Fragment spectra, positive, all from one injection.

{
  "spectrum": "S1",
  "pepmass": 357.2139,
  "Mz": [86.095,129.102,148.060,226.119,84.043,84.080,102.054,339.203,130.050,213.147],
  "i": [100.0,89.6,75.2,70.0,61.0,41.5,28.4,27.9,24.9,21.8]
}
Ion C16H29N4O5+, likely [M+H]+ of C16H28N4O5; structure open. Observed at 2.2 min.
Assigned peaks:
- 84.043 = C4H6NO+
- 84.080 = C5H10N+
- 86.095 = C5H12N+
- 102.054 = C4H8NO2+
- 129.102 = C6H13N2O+
- 130.050 = C5H8NO3+
- 148.060 = C5H10NO4+
- 213.147 = C12H21O3+

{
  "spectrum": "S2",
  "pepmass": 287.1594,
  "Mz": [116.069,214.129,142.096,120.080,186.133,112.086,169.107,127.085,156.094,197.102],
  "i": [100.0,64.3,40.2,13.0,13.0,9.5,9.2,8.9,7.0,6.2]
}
By mass alone: 142.096 C6H12N3O+, 120.080 C8H10N+, 116.069 C5H10NO2+, 112.086 C5H10N3+. Observed at 2.2 min.

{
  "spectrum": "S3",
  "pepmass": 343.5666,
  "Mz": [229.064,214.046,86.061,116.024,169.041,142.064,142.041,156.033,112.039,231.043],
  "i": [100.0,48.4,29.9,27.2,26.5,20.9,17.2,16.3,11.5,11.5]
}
By mass alone: 142.064 C10H8N+, 112.039 C5H6NO2+. Observed at 2.5 min.

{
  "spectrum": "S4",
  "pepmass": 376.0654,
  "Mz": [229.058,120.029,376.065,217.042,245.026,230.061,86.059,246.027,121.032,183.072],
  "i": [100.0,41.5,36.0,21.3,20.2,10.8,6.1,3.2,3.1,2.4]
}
By mass alone: 86.059 C4H8NO+. Observed at 2.5 min.

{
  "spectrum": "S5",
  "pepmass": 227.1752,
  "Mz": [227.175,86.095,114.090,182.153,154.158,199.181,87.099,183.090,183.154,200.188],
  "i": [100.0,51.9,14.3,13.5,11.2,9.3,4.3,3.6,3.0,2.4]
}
Ion C12H23N2O2+, likely [M+H]+ of C12H22N2O2; structure open. Likely class: Carboxylic acids and derivatives. A better scan would help confirm this. Observed at 2.8 min.
Candidates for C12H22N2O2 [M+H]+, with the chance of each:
- Cyclo(L-leucyl-leucyl), CC(C)CC1NC(=O)C(CC(C)C)NC1=O (30%)
- Cyclo-(Leu-Ile), CCC(C)C1N=C(O)C(CC(C)C)N=C1O (9%)
- cyclo(L-isoleucyl-isoleucyl), CCC(C)C1NC(=O)C(C(C)CC)NC1=O (5%)
- something else (56%)
Assigned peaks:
- 86.095 = C5H12N+
- 114.090 = C6H12NO+
- 154.158 = C10H20N+ loss of C2H3NO2
- 182.153 = C11H20NO+ loss of CH3NO
- 227.175 = C12H23N2O2+ precursor

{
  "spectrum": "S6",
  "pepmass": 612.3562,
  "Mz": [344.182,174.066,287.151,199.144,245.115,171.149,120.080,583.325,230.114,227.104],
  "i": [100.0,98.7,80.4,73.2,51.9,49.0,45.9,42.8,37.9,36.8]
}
By mass alone: 120.080 C8H10N+. Possible markers: 120.080 (phenylalanine immonium). Observed at 2.9 min.

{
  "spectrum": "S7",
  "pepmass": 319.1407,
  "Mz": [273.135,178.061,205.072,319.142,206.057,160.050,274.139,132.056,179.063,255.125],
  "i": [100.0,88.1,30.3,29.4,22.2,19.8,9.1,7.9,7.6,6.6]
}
Ion C15H19N4O4+, likely [M+H]+ of C15H18N4O4; structure open. Likely class: Carboxylic acids and derivatives. Observed at 2.9 min.
Assigned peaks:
- 160.050 = C8H6N3O+
- 178.061 = C8H8N3O2+

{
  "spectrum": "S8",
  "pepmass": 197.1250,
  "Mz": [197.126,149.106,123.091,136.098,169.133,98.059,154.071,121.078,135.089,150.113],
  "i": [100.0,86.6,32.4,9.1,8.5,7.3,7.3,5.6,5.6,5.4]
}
By mass alone: 150.113 C6H16NO3+, 123.091 C7H11N2+. Observed at 3.0 min.

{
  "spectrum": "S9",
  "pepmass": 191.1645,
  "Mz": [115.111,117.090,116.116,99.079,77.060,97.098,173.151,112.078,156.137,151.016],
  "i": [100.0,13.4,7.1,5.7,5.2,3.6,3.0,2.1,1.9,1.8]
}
Ion C10H23O3+, likely [M+H]+ of C10H22O3; structure open. Likely class: Organooxygen compounds. A better scan would help confirm this. Observed at 3.1 min.
Candidates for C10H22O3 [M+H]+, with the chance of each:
- 1-(1-butoxypropan-2-yloxy)propan-2-ol, CCCCOCC(C)OCC(C)O (13%)
- something else (87%)
Assigned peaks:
- 77.060 = C3H9O2+
- 99.079 = C6H11O+ loss of C4H12O2
- 115.111 = C7H15O+ loss of C3H8O2
- 117.090 = C6H13O2+ loss of C4H10O

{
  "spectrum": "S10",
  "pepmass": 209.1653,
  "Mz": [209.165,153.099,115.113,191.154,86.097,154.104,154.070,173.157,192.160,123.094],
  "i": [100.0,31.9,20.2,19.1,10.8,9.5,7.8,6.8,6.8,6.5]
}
The ion is C12H21N2O+. A better scan would help confirm this. Observed at 3.1 min.

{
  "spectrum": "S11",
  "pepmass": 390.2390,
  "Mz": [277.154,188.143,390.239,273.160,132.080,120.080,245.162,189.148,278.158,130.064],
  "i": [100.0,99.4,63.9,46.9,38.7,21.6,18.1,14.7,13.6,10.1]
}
Tentative composition C21H32N3O4+. Observed at 3.1 min.
Assigned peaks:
- 120.080 = C8H10N+
- 130.064 = C9H8N+
- 132.080 = C9H10N+
- 188.143 = C13H18N+
- 245.162 = C15H21N2O+
- 273.160 = C16H21N2O2+
- 277.154 = C15H21N2O3+
- 390.239 = C21H32N3O4+ precursor

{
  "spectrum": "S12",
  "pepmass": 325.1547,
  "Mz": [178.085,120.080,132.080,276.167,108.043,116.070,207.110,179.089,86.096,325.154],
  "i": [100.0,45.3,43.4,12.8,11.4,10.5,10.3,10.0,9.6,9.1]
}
Ion C19H21N2O3+, likely [M+H]+ of C19H20N2O3; structure open. Observed at 3.1 min.
Candidates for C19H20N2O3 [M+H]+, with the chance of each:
- NC(Cc1ccccc1)C(=O)N1Cc2ccccc2CC1C(=O)O (48%)
- O=C(O)C(Cc1ccccc1)NC(=O)C1Cc2ccccc2CN1 (14%)
- something else (38%)
Assigned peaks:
- 86.096 = C5H12N+
- 108.043 = C6H6NO+
- 116.070 = C5H10NO2+
- 120.080 = C8H10N+
- 132.080 = C9H10N+
- 178.085 = C10H12NO2+
- 207.110 = C11H15N2O2+

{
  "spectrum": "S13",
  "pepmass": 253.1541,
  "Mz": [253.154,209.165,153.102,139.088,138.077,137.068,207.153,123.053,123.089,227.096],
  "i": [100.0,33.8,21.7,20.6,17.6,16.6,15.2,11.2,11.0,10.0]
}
By mass alone: 153.102 C8H13N2O+. Observed at 3.1 min.

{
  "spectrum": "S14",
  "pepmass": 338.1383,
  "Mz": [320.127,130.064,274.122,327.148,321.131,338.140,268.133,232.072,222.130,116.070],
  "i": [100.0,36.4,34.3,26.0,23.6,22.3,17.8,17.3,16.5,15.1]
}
Tentative composition C20H20NO4+. Observed at 3.1 min.
Assigned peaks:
- 116.070 = C5H10NO2+
- 130.064 = C9H8N+
- 232.072 = C13H12O4+•
- 268.133 = C17H18NO2+ loss of C3H2O2
- 274.122 = C19H16NO+ loss of CH2O2 + H2O
- 320.127 = C20H18NO3+ loss of H2O
- 338.140 = C20H20NO4+ precursor

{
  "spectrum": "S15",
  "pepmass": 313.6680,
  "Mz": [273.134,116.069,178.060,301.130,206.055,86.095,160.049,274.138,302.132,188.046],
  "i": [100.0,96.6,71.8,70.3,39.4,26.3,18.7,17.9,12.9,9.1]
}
By mass alone: 86.095 C5H12N+. Possible markers: 86.095 (leucine or isoleucine immonium). Observed at 3.1 min.

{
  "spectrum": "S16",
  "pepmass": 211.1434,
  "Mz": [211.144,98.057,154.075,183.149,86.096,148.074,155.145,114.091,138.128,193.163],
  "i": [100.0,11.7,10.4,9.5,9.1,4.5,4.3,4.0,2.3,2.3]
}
Tentative composition C11H19N2O2+. Observed at 3.2 min.

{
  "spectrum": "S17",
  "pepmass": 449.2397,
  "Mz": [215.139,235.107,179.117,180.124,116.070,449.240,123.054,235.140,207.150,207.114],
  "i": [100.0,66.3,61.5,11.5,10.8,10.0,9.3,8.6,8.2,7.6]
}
Ion C22H33N4O6+, likely [M+H]+ of C22H32N4O6; structure open. Observed at 3.2 min.
Assigned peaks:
- 116.070 = C5H10NO2+
- 123.054 = C6H7N2O+
- 179.117 = C10H15N2O+
- 180.124 = C10H16N2O+•
- 215.139 = C10H19N2O3+
- 235.107 = C12H15N2O3+
- 449.240 = C22H33N4O6+ precursor

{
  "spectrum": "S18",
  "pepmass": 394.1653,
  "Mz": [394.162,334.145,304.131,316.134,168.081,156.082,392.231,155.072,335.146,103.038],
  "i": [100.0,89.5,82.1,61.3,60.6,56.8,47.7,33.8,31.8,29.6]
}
Tentative composition C23H24NO5+. Observed at 3.2 min.

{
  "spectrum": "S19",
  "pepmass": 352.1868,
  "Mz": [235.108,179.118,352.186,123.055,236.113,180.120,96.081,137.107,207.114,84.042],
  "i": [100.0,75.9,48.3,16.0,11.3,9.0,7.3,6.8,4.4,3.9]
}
By mass alone: 137.107 C8H13N2+, 96.081 C6H10N+. Observed at 3.2 min.

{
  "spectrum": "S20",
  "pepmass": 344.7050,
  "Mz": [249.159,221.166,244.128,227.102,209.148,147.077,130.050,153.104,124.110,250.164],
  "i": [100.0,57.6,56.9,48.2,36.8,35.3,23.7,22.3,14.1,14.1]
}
By mass alone: 130.050 C5H8NO3+. Observed at 3.2 min.

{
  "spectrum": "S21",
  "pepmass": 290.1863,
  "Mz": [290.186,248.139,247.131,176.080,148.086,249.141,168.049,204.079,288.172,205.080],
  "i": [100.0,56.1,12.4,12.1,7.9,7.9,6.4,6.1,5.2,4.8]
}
Ion C16H24N3O2+, likely [M+H]+ of C16H23N3O2; structure open. Observed at 3.2 min.
Assigned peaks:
- 148.086 = C8H10N3+
- 176.080 = C9H10N3O+
- 247.131 = C13H17N3O2+•
- 248.139 = C13H18N3O2+ loss of C3H6
- 290.186 = C16H24N3O2+ precursor

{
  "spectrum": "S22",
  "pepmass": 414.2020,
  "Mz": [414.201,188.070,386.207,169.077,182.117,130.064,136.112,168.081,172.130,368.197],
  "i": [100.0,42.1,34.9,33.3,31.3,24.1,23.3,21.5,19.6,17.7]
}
Ion C22H28N3O5+, likely [M+H]+ of C22H27N3O5; structure open. Observed at 3.3 min.
Assigned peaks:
- 130.064 = C9H8N+
- 136.112 = C9H14N+
- 168.081 = C12H10N+
- 182.117 = C10H16NO2+
- 188.070 = C11H10NO2+
- 368.197 = C21H26N3O3+ loss of CH2O2
- 386.207 = C21H28N3O4+ loss of CO
- 414.201 = C22H28N3O5+ precursor

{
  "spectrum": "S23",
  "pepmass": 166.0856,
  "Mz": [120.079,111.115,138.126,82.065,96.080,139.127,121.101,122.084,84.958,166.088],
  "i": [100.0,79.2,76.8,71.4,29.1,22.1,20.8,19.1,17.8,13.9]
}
The ion is C9H12NO2+. May be an in-source fragment. Observed at 3.3 min.

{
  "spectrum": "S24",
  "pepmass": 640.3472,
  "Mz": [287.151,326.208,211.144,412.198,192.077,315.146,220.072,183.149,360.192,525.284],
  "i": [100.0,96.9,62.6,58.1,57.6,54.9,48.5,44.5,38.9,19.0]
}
Ion C32H46N7O7+, likely [M+H]+ of C32H45N7O7; structure open. Likely class: Carboxylic acids and derivatives. Observed at 3.3 min.
Assigned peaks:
- 183.149 = C10H19N2O+
- 192.077 = C11H12O3+•
- 211.144 = C11H19N2O2+

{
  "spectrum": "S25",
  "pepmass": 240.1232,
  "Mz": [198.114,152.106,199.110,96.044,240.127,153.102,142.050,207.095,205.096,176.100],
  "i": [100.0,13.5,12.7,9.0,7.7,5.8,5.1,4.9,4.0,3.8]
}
Ion C12H18NO4+, likely [M+H]+ of C12H17NO4; structure open. Much of the strong signal is not assigned to this ion. Observed at 3.3 min.

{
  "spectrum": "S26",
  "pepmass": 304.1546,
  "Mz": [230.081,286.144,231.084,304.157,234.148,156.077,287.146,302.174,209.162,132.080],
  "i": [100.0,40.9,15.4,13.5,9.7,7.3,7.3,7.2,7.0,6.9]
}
Ion C17H22NO4+, likely [M+H]+ of C17H21NO4; structure open. Observed at 3.3 min.
Assigned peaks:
- 132.080 = C9H10N+
- 230.081 = C13H12NO3+ loss of C4H10O
- 234.148 = C14H20NO2+ loss of C3H2O2
- 286.144 = C17H20NO3+ loss of H2O

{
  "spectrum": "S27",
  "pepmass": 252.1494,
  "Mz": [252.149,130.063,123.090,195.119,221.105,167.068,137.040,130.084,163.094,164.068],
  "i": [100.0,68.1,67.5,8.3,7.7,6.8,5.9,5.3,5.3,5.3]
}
The ion is C16H18N3+. A better scan would help confirm this. Much of the strong signal is not assigned to this ion. Observed at 3.4 min.

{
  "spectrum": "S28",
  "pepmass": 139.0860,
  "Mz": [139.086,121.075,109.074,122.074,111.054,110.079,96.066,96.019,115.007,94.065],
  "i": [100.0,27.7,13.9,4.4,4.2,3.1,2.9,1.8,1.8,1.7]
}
Ion C7H11N2O+, likely [M+H]+ of C7H10N2O; structure open. A better scan would help confirm this. Observed at 3.4 min.
Candidates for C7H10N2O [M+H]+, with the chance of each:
- 2-(2-methylidene-1H-pyrazin-3-yl)ethanol, C=C1NC=CN=C1CCO (13%)
- 2-(6-methylpyrazin-2-yl)ethanol, Cc1cncc(CCO)n1 (9%)
- (3-amino-5-methyl-4-pyridinyl)methanol, Cc1cncc(N)c1CO (5%)
- something else (73%)
Assigned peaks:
- 94.065 = C6H8N+ loss of CH3NO
- 111.054 = C5H7N2O+ loss of C2H4
- 121.075 = C7H9N2+ loss of H2O
- 139.086 = C7H11N2O+ precursor

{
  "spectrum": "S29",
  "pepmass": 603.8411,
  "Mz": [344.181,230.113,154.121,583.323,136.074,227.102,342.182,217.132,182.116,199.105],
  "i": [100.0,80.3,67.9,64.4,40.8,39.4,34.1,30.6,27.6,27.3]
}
No annotation. Observed at 3.4 min.

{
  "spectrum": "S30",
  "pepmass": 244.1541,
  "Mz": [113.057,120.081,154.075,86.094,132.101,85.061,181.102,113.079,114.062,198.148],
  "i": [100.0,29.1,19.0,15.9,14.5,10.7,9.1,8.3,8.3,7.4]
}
The ion is C12H22NO4+. A better scan would help confirm this. Much of the strong signal is not assigned to this ion. Observed at 3.4 min.

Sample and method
Mass spectrometer: maXis 4G
Run type: blank
Project: AMG Bloom Attack
